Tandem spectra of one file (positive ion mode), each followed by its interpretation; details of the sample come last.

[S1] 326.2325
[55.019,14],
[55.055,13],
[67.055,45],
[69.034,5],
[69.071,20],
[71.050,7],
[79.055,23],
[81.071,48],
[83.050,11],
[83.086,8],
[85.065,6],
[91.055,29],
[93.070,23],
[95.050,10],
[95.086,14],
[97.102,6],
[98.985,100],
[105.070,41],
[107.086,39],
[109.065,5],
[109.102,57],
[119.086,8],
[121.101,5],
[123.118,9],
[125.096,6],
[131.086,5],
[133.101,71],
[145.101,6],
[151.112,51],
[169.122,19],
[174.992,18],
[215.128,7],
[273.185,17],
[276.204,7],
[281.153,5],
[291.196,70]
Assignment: C18H32NO4+; most likely C18H28O4 as [M+NH4]+. No structure assigned. Energy setting: 27.5.
Peaks: m/z 291.196 C18H27O3+ | m/z 273.185 C18H25O2+ | m/z 215.128 C11H19O4+ | m/z 169.122 C10H17O2+ | m/z 151.112 C10H15O+ | m/z 145.101 C11H13+ | m/z 133.101 C10H13+ | m/z 131.086 C10H11+ | m/z 125.096 C8H13O+ | m/z 123.118 C9H15+ | m/z 121.101 C9H13+ | m/z 119.086 C9H11+ | m/z 109.102 C8H13+ | m/z 109.065 C7H9O+ | m/z 107.086 C8H11+ | m/z 105.070 C8H9+ | m/z 97.102 C7H13+ | m/z 95.086 C7H11+ | m/z 95.050 C6H7O+ | m/z 93.070 C7H9+ | m/z 91.055 C7H7+ | m/z 85.065 C5H9O+ | m/z 83.086 C6H11+ | m/z 83.050 C5H7O+ | m/z 81.071 C6H9+ | m/z 79.055 C6H7+ | m/z 71.050 C4H7O+ | m/z 69.071 C5H9+ | m/z 69.034 C4H5O+ | m/z 67.055 C5H7+ | m/z 55.055 C4H7+ | m/z 55.019 C3H3O+

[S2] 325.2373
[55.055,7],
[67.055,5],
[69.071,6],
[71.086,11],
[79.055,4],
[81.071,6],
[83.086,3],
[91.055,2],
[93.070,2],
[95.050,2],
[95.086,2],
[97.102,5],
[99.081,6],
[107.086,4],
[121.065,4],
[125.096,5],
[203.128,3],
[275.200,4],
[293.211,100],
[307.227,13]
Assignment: Tentatively the lipid FA 18:3;O2 methyl ester (C19H32O4, [M+H]+). Energy setting: 27.5.
Peaks: m/z 293.211 C18H29O3+ | m/z 125.096 C8H13O+ | m/z 121.065 C8H9O+ | m/z 99.081 C6H11O+ | m/z 97.102 C7H13+ | m/z 81.071 C6H9+ | m/z 79.055 C6H7+ | m/z 71.086 C5H11+ | m/z 69.071 C5H9+ | m/z 67.055 C5H7+ | m/z 55.055 C4H7+

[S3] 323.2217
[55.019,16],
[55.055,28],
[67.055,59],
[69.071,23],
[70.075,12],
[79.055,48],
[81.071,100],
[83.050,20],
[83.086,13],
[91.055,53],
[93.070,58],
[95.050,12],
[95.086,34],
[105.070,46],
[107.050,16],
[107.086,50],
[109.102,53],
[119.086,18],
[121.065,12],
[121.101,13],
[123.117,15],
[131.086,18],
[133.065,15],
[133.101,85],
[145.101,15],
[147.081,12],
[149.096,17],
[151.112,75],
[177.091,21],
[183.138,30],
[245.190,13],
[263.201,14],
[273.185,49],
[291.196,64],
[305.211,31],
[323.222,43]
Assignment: Tentatively the lipid FA 18:4;O2 methyl ester (C19H30O4, [M+H]+). Energy setting: 27.5.
Peaks: m/z 323.222 C19H31O4+ (precursor) | m/z 291.196 C18H27O3+ | m/z 273.185 C18H25O2+ | m/z 263.201 C17H27O2+ | m/z 245.190 C17H25O+ | m/z 183.138 C11H19O2+ | m/z 177.091 C11H13O2+ | m/z 151.112 C10H15O+ | m/z 149.096 C10H13O+ | m/z 147.081 C10H11O+ | m/z 145.101 C11H13+ | m/z 133.101 C10H13+ | m/z 133.065 C9H9O+ | m/z 131.086 C10H11+ | m/z 123.117 C9H15+ | m/z 121.101 C9H13+ | m/z 121.065 C8H9O+ | m/z 119.086 C9H11+ | m/z 109.102 C8H13+ | m/z 107.086 C8H11+ | m/z 107.050 C7H7O+ | m/z 105.070 C8H9+ | m/z 95.086 C7H11+ | m/z 95.050 C6H7O+ | m/z 93.070 C7H9+ | m/z 91.055 C7H7+ | m/z 83.086 C6H11+ | m/z 83.050 C5H7O+ | m/z 81.071 C6H9+ | m/z 79.055 C6H7+ | m/z 69.071 C5H9+ | m/z 67.055 C5H7+ | m/z 55.055 C4H7+ | m/z 55.019 C3H3O+

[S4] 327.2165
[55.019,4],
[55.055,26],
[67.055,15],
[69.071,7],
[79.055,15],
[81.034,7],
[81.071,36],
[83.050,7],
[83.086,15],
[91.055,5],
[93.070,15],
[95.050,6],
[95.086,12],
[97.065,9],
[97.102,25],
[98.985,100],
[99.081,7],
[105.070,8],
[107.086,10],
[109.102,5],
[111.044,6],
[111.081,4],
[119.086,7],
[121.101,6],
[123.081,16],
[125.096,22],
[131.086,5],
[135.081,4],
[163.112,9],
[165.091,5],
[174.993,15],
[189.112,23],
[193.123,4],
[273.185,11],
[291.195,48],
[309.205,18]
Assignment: C18H31O5+; most likely C18H30O5 as [M+H]+. No structure assigned. Energy setting: 27.5.
Peaks: m/z 291.195 C18H27O3+ | m/z 273.185 C18H25O2+ | m/z 189.112 C9H17O4+ | m/z 165.091 C10H13O2+ | m/z 163.112 C11H15O+ | m/z 135.081 C9H11O+ | m/z 131.086 C10H11+ | m/z 125.096 C8H13O+ | m/z 123.081 C8H11O+ | m/z 121.101 C9H13+ | m/z 119.086 C9H11+ | m/z 111.044 C6H7O2+ | m/z 109.102 C8H13+ | m/z 107.086 C8H11+ | m/z 105.070 C8H9+ | m/z 99.081 C6H11O+ | m/z 97.102 C7H13+ | m/z 97.065 C6H9O+ | m/z 95.086 C7H11+ | m/z 95.050 C6H7O+ | m/z 93.070 C7H9+ | m/z 91.055 C7H7+ | m/z 83.086 C6H11+ | m/z 83.050 C5H7O+ | m/z 81.071 C6H9+ | m/z 81.034 C5H5O+ | m/z 79.055 C6H7+ | m/z 69.071 C5H9+ | m/z 67.055 C5H7+ | m/z 55.055 C4H7+ | m/z 55.019 C3H3O+

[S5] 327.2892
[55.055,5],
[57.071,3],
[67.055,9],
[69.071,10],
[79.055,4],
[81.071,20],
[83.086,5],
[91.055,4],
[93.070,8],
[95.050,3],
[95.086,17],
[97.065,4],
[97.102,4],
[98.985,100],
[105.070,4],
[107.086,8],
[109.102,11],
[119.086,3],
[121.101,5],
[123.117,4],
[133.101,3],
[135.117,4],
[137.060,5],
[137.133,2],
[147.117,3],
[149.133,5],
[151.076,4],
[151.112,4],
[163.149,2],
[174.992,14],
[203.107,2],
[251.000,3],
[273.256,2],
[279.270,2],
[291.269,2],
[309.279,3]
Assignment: C20H39O3+; most likely C20H38O3 as [M+H]+. No structure assigned. Some main peaks are unassigned, so the spectrum may be mixed. Energy setting: 27.5.

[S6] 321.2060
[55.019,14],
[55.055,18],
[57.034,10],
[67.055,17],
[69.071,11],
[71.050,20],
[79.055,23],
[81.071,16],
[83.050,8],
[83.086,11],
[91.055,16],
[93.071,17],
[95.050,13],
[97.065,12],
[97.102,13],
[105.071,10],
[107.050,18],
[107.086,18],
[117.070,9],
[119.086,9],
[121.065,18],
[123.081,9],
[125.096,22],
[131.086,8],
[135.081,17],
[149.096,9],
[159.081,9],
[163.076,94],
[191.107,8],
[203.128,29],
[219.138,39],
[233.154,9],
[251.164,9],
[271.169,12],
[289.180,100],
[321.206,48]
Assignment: Tentatively the lipid FA 18:5;O2 methyl ester (C19H28O4, [M+H]+). Energy setting: 27.5.
Peaks: m/z 321.206 C19H29O4+ (precursor) | m/z 289.180 C18H25O3+ | m/z 271.169 C18H23O2+ | m/z 251.164 C15H23O3+ | m/z 233.154 C15H21O2+ | m/z 219.138 C14H19O2+ | m/z 203.128 C10H19O4+ | m/z 191.107 C12H15O2+ | m/z 163.076 C10H11O2+ | m/z 159.081 C11H11O+ | m/z 149.096 C10H13O+ | m/z 135.081 C9H11O+ | m/z 131.086 C10H11+ | m/z 125.096 C8H13O+ | m/z 123.081 C8H11O+ | m/z 121.065 C8H9O+ | m/z 119.086 C9H11+ | m/z 117.070 C9H9+ | m/z 107.086 C8H11+ | m/z 107.050 C7H7O+ | m/z 105.071 C8H9+ | m/z 97.102 C7H13+ | m/z 97.065 C6H9O+ | m/z 95.050 C6H7O+ | m/z 93.071 C7H9+ | m/z 91.055 C7H7+ | m/z 83.086 C6H11+ | m/z 83.050 C5H7O+ | m/z 81.071 C6H9+ | m/z 79.055 C6H7+ | m/z 71.050 C4H7O+ | m/z 69.071 C5H9+ | m/z 67.055 C5H7+ | m/z 57.034 C3H5O+ | m/z 55.055 C4H7+ | m/z 55.019 C3H3O+

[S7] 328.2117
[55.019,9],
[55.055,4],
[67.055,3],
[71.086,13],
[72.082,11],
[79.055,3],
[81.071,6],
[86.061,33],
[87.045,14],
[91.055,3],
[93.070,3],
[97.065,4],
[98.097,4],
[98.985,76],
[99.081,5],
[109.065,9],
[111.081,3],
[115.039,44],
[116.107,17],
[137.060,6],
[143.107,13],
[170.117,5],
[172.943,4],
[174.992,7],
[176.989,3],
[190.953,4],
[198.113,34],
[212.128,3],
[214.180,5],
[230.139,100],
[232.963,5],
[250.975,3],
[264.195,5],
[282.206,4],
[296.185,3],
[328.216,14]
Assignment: Best ion formula, uncertain: C17H30NO5+. Energy setting: 27.5.
Peaks: m/z 328.216 C17H30NO5+ (precursor) | m/z 230.139 C11H20NO4+ | m/z 214.180 C12H24NO2+ | m/z 198.113 C10H16NO3+ | m/z 170.117 C9H16NO2+ | m/z 143.107 C8H15O2+ | m/z 137.060 C8H9O2+ | m/z 116.107 C6H14NO+ | m/z 115.039 C5H7O3+ | m/z 109.065 C7H9O+ | m/z 99.081 C6H11O+ | m/z 97.065 C6H9O+ | m/z 87.045 C4H7O2+ | m/z 86.061 C4H8NO+ | m/z 81.071 C6H9+ | m/z 72.082 C4H10N+ | m/z 71.086 C5H11+ | m/z 55.055 C4H7+ | m/z 55.019 C3H3O+

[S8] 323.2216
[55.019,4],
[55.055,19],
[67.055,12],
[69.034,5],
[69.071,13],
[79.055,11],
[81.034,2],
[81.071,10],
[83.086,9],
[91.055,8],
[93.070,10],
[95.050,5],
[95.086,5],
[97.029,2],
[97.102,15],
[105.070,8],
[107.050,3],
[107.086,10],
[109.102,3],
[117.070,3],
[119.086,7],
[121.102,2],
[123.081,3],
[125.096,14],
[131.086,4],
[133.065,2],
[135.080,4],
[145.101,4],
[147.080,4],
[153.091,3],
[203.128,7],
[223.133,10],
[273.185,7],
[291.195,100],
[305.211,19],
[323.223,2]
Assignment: Tentatively the lipid FA 18:4;O2 methyl ester (C19H30O4, [M+H]+). Energy setting: 27.5.
Peaks: m/z 323.223 C19H31O4+ (precursor) | m/z 291.195 C18H27O3+ | m/z 273.185 C18H25O2+ | m/z 223.133 C13H19O3+ | m/z 203.128 C10H19O4+ | m/z 131.086 C10H11+ | m/z 125.096 C8H13O+ | m/z 119.086 C9H11+ | m/z 107.086 C8H11+ | m/z 105.070 C8H9+ | m/z 97.102 C7H13+ | m/z 95.086 C7H11+ | m/z 95.050 C6H7O+ | m/z 93.070 C7H9+ | m/z 91.055 C7H7+ | m/z 83.086 C6H11+ | m/z 81.071 C6H9+ | m/z 79.055 C6H7+ | m/z 69.071 C5H9+ | m/z 69.034 C4H5O+ | m/z 67.055 C5H7+ | m/z 55.055 C4H7+

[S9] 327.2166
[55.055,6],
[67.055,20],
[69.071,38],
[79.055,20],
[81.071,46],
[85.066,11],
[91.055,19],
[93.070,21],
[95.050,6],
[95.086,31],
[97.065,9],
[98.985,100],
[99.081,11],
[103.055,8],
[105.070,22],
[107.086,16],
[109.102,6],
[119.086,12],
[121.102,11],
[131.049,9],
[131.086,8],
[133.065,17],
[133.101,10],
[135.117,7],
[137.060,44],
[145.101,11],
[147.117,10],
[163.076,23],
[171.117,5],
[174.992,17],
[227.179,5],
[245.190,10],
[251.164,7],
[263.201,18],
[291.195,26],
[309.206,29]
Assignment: Best ion formula, uncertain: C18H31O5+. Energy setting: 27.5.
Peaks: m/z 309.206 C18H29O4+ | m/z 291.195 C18H27O3+ | m/z 263.201 C17H27O2+ | m/z 245.190 C17H25O+ | m/z 227.179 C17H23+ | m/z 171.117 C13H15+ | m/z 163.076 C10H11O2+ | m/z 147.117 C11H15+ | m/z 145.101 C11H13+ | m/z 137.060 C8H9O2+ | m/z 135.117 C10H15+ | m/z 133.101 C10H13+ | m/z 133.065 C9H9O+ | m/z 131.086 C10H11+ | m/z 131.049 C9H7O+ | m/z 121.102 C9H13+ | m/z 119.086 C9H11+ | m/z 109.102 C8H13+ | m/z 107.086 C8H11+ | m/z 105.070 C8H9+ | m/z 103.055 C8H7+ | m/z 99.081 C6H11O+ | m/z 97.065 C6H9O+ | m/z 95.086 C7H11+ | m/z 95.050 C6H7O+ | m/z 93.070 C7H9+ | m/z 91.055 C7H7+ | m/z 85.066 C5H9O+ | m/z 81.071 C6H9+ | m/z 79.055 C6H7+ | m/z 69.071 C5H9+ | m/z 67.055 C5H7+ | m/z 55.055 C4H7+

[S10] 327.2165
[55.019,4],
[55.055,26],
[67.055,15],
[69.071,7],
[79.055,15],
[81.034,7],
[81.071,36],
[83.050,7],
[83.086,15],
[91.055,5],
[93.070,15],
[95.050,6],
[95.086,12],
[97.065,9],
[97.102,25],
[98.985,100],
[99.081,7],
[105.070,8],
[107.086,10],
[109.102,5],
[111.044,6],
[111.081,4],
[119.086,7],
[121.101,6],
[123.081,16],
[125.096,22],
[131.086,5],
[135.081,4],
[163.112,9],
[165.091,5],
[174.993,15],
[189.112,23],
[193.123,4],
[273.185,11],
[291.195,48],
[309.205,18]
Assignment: C18H31O5+; most likely C18H30O5 as [M+H]+. No structure assigned. Energy setting: 27.5.
Peaks: m/z 291.195 C18H27O3+ | m/z 273.185 C18H25O2+ | m/z 189.112 C9H17O4+ | m/z 165.091 C10H13O2+ | m/z 163.112 C11H15O+ | m/z 135.081 C9H11O+ | m/z 131.086 C10H11+ | m/z 125.096 C8H13O+ | m/z 123.081 C8H11O+ | m/z 121.101 C9H13+ | m/z 119.086 C9H11+ | m/z 111.044 C6H7O2+ | m/z 109.102 C8H13+ | m/z 107.086 C8H11+ | m/z 105.070 C8H9+ | m/z 99.081 C6H11O+ | m/z 97.102 C7H13+ | m/z 97.065 C6H9O+ | m/z 95.086 C7H11+ | m/z 95.050 C6H7O+ | m/z 93.070 C7H9+ | m/z 91.055 C7H7+ | m/z 83.086 C6H11+ | m/z 83.050 C5H7O+ | m/z 81.071 C6H9+ | m/z 81.034 C5H5O+ | m/z 79.055 C6H7+ | m/z 69.071 C5H9+ | m/z 67.055 C5H7+ | m/z 55.055 C4H7+ | m/z 55.019 C3H3O+

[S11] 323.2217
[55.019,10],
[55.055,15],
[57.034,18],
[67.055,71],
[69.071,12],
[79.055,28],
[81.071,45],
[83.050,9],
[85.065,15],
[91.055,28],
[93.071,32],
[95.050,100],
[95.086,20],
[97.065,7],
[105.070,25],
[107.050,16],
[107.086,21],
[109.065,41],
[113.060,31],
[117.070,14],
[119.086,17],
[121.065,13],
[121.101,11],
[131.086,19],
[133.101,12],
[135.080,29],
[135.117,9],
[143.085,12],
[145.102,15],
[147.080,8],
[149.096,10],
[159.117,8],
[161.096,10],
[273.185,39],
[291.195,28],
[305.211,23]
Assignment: Tentatively the lipid FA 18:4;O2 methyl ester (C19H30O4, [M+H]+). Energy setting: 27.5.
Peaks: m/z 161.096 C11H13O+ | m/z 159.117 C12H15+ | m/z 149.096 C10H13O+ | m/z 147.080 C10H11O+ | m/z 145.102 C11H13+ | m/z 143.085 C11H11+ | m/z 135.117 C10H15+ | m/z 135.080 C9H11O+ | m/z 133.101 C10H13+ | m/z 131.086 C10H11+ | m/z 121.101 C9H13+ | m/z 121.065 C8H9O+ | m/z 119.086 C9H11+ | m/z 117.070 C9H9+ | m/z 113.060 C6H9O2+ | m/z 109.065 C7H9O+ | m/z 107.086 C8H11+ | m/z 107.050 C7H7O+ | m/z 105.070 C8H9+ | m/z 97.065 C6H9O+ | m/z 95.086 C7H11+ | m/z 95.050 C6H7O+ | m/z 93.071 C7H9+ | m/z 91.055 C7H7+ | m/z 85.065 C5H9O+ | m/z 83.050 C5H7O+ | m/z 81.071 C6H9+ | m/z 79.055 C6H7+ | m/z 69.071 C5H9+ | m/z 67.055 C5H7+ | m/z 57.034 C3H5O+ | m/z 55.055 C4H7+ | m/z 55.019 C3H3O+

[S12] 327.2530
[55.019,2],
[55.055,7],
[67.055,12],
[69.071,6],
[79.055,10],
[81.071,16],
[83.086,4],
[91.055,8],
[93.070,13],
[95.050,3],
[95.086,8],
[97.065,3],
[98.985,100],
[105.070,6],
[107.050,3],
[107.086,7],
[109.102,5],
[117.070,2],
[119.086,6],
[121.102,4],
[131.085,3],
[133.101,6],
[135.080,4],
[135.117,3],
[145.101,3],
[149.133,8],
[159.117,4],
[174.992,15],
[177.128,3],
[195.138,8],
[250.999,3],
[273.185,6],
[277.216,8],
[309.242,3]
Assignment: C19H35O4+; most likely C19H34O4 as [M+H]+. No structure assigned. Some main peaks are unassigned, so the spectrum may be mixed. Energy setting: 27.5.

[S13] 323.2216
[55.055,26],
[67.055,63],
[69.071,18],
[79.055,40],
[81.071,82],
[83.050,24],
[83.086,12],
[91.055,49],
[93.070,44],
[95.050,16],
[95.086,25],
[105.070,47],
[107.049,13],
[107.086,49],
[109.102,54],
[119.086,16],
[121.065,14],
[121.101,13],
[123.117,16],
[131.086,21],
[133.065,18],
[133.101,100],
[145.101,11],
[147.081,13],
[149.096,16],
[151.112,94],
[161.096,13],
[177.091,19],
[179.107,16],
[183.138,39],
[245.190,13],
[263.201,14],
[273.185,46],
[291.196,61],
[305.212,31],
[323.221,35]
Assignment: Tentatively the lipid FA 18:4;O2 methyl ester (C19H30O4, [M+H]+). Energy setting: 27.5.
Peaks: m/z 323.221 C19H31O4+ (precursor) | m/z 305.212 C19H29O3+ | m/z 291.196 C18H27O3+ | m/z 273.185 C18H25O2+ | m/z 263.201 C17H27O2+ | m/z 245.190 C17H25O+ | m/z 183.138 C11H19O2+ | m/z 179.107 C11H15O2+ | m/z 177.091 C11H13O2+ | m/z 161.096 C11H13O+ | m/z 151.112 C10H15O+ | m/z 149.096 C10H13O+ | m/z 147.081 C10H11O+ | m/z 145.101 C11H13+ | m/z 133.101 C10H13+ | m/z 133.065 C9H9O+ | m/z 131.086 C10H11+ | m/z 123.117 C9H15+ | m/z 121.101 C9H13+ | m/z 121.065 C8H9O+ | m/z 119.086 C9H11+ | m/z 109.102 C8H13+ | m/z 107.086 C8H11+ | m/z 107.049 C7H7O+ | m/z 105.070 C8H9+ | m/z 95.086 C7H11+ | m/z 95.050 C6H7O+ | m/z 93.070 C7H9+ | m/z 91.055 C7H7+ | m/z 83.086 C6H11+ | m/z 83.050 C5H7O+ | m/z 81.071 C6H9+ | m/z 79.055 C6H7+ | m/z 69.071 C5H9+ | m/z 67.055 C5H7+ | m/z 55.055 C4H7+

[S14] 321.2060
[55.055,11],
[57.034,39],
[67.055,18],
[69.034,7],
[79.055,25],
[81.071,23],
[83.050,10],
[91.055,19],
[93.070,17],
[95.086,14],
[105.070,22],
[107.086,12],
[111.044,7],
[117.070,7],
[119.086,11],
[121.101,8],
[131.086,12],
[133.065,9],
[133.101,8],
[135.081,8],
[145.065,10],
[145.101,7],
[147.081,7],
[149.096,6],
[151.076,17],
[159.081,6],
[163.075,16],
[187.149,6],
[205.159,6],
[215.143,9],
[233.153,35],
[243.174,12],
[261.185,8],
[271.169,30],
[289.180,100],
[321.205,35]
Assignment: The ion is C19H29O4+. Energy setting: 27.5.
Structure candidates for C19H28O4 [M+H]+, most likely first: CCC(=O)C=CC1=C(CCCCCCCC(=O)OC)C(=O)CC1: 11% | CCC1=C(C=CC(=O)CCCCCCCC(=O)OC)CCC1=O: 8% | other: 81%
Peaks: m/z 321.205 C19H29O4+ (precursor) | m/z 271.169 C18H23O2+ | m/z 261.185 C17H25O2+ | m/z 233.153 C15H21O2+ | m/z 215.143 C15H19O+ | m/z 205.159 C14H21O+ | m/z 187.149 C14H19+ | m/z 163.075 C10H11O2+ | m/z 159.081 C11H11O+ | m/z 151.076 C9H11O2+ | m/z 149.096 C10H13O+ | m/z 147.081 C10H11O+ | m/z 145.101 C11H13+ | m/z 145.065 C10H9O+ | m/z 135.081 C9H11O+ | m/z 133.101 C10H13+ | m/z 133.065 C9H9O+ | m/z 131.086 C10H11+ | m/z 121.101 C9H13+ | m/z 119.086 C9H11+ | m/z 117.070 C9H9+ | m/z 111.044 C6H7O2+ | m/z 107.086 C8H11+ | m/z 105.070 C8H9+ | m/z 95.086 C7H11+ | m/z 93.070 C7H9+ | m/z 91.055 C7H7+ | m/z 83.050 C5H7O+ | m/z 81.071 C6H9+ | m/z 79.055 C6H7+ | m/z 69.034 C4H5O+ | m/z 67.055 C5H7+ | m/z 57.034 C3H5O+ | m/z 55.055 C4H7+

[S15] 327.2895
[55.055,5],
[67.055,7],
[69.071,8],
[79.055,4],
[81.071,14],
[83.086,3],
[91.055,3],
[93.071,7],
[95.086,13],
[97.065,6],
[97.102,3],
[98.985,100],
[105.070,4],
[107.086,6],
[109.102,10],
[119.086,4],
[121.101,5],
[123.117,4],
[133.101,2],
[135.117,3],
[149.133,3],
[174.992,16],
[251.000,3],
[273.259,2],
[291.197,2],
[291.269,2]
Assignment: C20H39O3+; most likely C20H38O3 as [M+H]+. No structure assigned. Some main peaks are unassigned, so the spectrum may be mixed. Energy setting: 27.5.

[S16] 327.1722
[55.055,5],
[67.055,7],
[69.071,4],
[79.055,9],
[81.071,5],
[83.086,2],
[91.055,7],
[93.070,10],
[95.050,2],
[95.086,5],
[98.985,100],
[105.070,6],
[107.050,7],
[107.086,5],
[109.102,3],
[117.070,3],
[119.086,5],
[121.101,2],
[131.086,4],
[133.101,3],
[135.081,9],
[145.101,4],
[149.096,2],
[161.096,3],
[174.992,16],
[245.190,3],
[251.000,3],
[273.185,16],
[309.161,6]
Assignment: Candidate ion formulas, none certain: C17H28O4P+ (67% of fragment height); C18H28ClO3+ (74% of fragment height). If right, neutral C17H27O4P, [M+H]+. Assuming C17H28O4P+: peaks explained: 135.081 C9H11O+, 119.086 C9H11+, 107.086 C8H11+, 107.050 C7H7O+, 105.070 C8H9+, 98.985 H4O4P+, 95.086 C7H11+, 93.070 C7H9+, 91.055 C7H7+, 81.071 C6H9+, 79.055 C6H7+, 69.071 C5H9+, 67.055 C5H7+, 55.055 C4H7+. Energy setting: 27.5.

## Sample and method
Species named by the depositors: Boehmeria nivea
Instrument: Q Exactive
Dataset: Reference metabolome of Boehmeria nivea, several tissues, redundant spectra removed
